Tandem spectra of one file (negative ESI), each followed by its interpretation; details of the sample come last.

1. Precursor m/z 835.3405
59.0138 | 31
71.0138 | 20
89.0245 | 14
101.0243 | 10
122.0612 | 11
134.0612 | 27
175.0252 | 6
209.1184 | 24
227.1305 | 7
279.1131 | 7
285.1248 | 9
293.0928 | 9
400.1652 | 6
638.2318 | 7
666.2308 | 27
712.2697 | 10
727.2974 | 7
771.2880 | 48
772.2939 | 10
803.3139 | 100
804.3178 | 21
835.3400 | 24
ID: Fragments: 803.3139 C41H47N4O13-, 771.2880 C40H43N4O12-, 666.2308 C33H36N3O12-, 209.1184 C12H17O3-, 134.0612 C8H8NO-, 59.0138 C2H3O2-. Best ion formula, uncertain: C42H51N4O14-. (p = 0.81). Collision energy 27.5.

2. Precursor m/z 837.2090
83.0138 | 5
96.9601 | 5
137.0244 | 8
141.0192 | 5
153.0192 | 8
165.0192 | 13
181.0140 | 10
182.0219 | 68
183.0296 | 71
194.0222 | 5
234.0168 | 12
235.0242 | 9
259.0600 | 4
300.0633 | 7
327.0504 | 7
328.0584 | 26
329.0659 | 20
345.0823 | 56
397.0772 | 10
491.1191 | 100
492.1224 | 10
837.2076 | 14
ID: Peaks explained: 491.1191 C23H23O12-, 345.0823 C14H17O10-, 183.0296 C8H7O5-. Best ion formula, uncertain: C37H41O22-. (p = 0.82). Collision energy 27.5.

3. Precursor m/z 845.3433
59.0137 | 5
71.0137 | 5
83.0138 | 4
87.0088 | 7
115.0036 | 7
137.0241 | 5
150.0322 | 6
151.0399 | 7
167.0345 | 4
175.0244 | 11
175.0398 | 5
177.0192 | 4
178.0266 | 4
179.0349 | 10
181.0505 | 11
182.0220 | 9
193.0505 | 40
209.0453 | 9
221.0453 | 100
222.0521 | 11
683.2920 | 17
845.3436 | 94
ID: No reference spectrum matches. Formula: undetermined. Mass differences fit C6H10O5 to 683.2920. By mass alone: 115.0036 C4H3O4-, 87.0088 C3H3O3-. Collision energy 27.5.

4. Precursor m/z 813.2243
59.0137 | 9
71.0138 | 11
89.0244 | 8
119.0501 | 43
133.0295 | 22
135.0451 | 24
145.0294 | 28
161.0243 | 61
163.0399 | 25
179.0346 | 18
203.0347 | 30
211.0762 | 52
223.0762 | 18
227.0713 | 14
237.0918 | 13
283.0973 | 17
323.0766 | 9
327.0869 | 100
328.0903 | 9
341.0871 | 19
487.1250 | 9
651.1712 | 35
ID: Fragment formulas: 327.0869 C18H15O6-, 211.0762 C14H11O2-, 161.0243 C9H5O3-, 119.0501 C8H7O-. Best ion formula, uncertain: C39H41O19-. (p = 0.85). Collision energy 27.5.

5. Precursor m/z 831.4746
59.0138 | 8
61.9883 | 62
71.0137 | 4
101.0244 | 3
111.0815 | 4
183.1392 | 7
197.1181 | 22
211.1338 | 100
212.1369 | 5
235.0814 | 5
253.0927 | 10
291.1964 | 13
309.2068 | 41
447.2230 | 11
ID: Assigned ions: 447.2230 C21H35O10-, 309.2068 C18H29O4-, 291.1964 C18H27O3-, 253.0927 C9H17O8-, 211.1338 C12H19O3-, 197.1181 C11H17O3-. Best ion formula, uncertain: C42H71O16-. (p = 0.77). Collision energy 27.5.

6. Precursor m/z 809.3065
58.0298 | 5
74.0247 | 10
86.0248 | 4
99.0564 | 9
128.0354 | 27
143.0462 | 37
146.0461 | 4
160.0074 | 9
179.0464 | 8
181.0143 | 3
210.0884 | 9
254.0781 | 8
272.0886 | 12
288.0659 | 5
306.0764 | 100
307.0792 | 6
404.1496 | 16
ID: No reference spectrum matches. Formula: undetermined. By mass alone: 143.0462 C5H7N2O3-, 128.0354 C5H6NO3-, 99.0564 C4H7N2O-, 74.0247 C2H4NO2-. Collision energy 27.5.

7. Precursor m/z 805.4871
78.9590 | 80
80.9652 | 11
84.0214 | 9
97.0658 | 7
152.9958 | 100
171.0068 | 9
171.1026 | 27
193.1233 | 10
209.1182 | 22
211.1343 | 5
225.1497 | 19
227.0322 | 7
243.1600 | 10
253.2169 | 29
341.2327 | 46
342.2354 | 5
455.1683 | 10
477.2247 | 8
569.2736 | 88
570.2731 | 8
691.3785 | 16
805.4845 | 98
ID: Main product ions: 569.2736 C25H46O12P-, 152.9958 C3H6O5P-, 78.9590 O3P-. Probably PI 32:2, C41H75O13P, as [M-H]-. (p = 0.70). Collision energy 27.5.

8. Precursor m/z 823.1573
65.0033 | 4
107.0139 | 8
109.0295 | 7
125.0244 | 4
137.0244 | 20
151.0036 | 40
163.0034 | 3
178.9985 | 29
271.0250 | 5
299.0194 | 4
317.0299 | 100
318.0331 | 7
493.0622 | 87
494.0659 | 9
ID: Fragments: 493.0622 C21H17O14-, 317.0299 C15H9O8-. Ion C35H35O23-, likely [M+HCOO]- of C34H34O21; structure open. (p = 0.75). Collision energy 27.5.

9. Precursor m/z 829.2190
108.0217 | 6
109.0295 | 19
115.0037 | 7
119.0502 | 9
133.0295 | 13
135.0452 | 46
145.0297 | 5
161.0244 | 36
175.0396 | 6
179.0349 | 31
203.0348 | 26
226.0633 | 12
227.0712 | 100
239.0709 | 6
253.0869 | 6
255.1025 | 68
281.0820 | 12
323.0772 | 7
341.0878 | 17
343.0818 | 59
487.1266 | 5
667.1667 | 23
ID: Fragments: 255.1025 C16H15O3-, 227.0712 C14H11O3-. Best ion formula, uncertain: C39H41O20-. (p = 0.84). Collision energy 27.5.

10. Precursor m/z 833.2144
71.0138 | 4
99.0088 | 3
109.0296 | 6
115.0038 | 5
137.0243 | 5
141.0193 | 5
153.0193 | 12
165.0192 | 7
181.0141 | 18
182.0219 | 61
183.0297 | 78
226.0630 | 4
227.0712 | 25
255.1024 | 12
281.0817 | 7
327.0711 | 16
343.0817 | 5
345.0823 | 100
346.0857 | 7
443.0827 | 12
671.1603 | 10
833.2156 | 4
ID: Fragment formulas: 345.0823 C14H17O10-, 227.0712 C14H11O3-, 183.0297 C8H7O5-. Ion C38H41O21-, likely [M-H]- of C38H42O21; structure open. (p = 0.85). Collision energy 27.5.

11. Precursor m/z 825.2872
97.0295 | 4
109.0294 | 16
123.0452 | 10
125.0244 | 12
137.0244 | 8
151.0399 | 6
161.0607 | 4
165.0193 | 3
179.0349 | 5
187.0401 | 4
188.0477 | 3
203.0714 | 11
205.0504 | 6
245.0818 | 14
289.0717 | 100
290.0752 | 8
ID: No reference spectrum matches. Formula: undetermined. By mass alone: 125.0244 C6H5O3-, 123.0452 C7H7O2-, 109.0294 C6H5O2-. Collision energy 27.5.

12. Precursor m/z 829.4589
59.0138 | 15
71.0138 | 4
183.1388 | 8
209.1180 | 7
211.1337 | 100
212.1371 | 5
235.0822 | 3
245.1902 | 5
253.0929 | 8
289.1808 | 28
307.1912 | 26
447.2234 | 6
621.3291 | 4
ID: Assigned ions: 307.1912 C18H27O4-, 289.1808 C18H25O3-, 211.1337 C12H19O3-. Best ion formula, uncertain: C42H69O16-. (p = 0.61). Collision energy 27.5.

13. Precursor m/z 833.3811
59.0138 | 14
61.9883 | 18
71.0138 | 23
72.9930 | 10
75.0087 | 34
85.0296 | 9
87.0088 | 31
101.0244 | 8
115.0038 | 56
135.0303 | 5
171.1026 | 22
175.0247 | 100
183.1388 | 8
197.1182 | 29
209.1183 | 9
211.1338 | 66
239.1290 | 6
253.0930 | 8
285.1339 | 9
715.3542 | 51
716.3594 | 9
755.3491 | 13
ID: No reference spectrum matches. Formula: undetermined. By mass alone: 115.0038 C4H3O4-, 101.0244 C4H5O3-, 87.0088 C3H3O3-, 85.0296 C4H5O2-, 75.0087 C2H3O3-, 72.9930 C2HO3-, 71.0138 C3H3O2-, 59.0138 C2H3O2-. Collision energy 27.5.

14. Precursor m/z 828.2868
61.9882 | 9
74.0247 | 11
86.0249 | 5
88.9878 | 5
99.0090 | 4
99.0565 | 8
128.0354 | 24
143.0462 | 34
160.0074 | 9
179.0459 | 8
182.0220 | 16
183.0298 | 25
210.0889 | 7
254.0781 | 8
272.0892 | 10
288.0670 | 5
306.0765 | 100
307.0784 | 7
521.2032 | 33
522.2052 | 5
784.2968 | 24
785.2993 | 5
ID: Peaks explained: 784.2968 C35H50N3O15S-, 183.0298 C8H7O5-, 143.0462 C5H7N2O3-. Best ion formula, uncertain: C36H50N3O17S-. (p = 0.54). Collision energy 27.5.

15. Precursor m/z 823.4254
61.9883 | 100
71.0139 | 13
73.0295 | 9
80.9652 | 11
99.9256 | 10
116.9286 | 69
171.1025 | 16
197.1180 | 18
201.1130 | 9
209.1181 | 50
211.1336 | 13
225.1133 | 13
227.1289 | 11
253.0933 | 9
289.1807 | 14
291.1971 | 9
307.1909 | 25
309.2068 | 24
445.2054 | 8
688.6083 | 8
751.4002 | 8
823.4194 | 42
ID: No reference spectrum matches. Formula: undetermined. By mass alone: 73.0295 C3H5O2-, 71.0139 C3H3O2-. Collision energy 27.5.

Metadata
Species named by the depositors: Pleuropterus multiflorus
Instrument: Q Exactive
Project: Reference metabolome of Pleuropterus multiflorus, several tissues, redundant spectra removed
